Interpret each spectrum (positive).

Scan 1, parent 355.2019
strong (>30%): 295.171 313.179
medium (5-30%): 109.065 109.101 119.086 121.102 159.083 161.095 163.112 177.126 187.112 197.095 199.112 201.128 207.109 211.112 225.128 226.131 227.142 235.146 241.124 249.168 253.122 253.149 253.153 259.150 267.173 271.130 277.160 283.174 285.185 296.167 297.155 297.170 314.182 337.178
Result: Formula candidates: C21H27N2O3+ (score 0.44, explains 86%). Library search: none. It comes off at 7.7 min.

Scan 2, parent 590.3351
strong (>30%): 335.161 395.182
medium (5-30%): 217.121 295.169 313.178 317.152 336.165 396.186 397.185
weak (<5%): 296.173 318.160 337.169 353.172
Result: Best ion formula, uncertain: C32H48NO9+. A better scan would help confirm this. It comes off at 7.7 min.

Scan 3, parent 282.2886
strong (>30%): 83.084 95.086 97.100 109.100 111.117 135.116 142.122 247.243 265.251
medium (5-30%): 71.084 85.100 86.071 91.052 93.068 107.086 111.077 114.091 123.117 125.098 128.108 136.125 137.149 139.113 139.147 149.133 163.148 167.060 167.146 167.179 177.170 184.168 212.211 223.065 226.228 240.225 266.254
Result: Mass differences fit C4H8 to 226.228. Low-mass fragments fit 167.179 C12H23+, 139.147 C10H19+, 111.117 C8H15+, 97.100 C7H13+, 95.086 C7H11+, 85.100 C6H13+, 83.084 C6H11+, 71.084 C5H11+. No confident formula. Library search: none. It comes off at 8.4 min.

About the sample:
Source given for the study: eudicotyledons
Instrument: Maxis II q-TOF
Preparation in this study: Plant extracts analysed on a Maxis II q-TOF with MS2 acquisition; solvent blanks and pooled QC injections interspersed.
Project: Various plant parts
Accession: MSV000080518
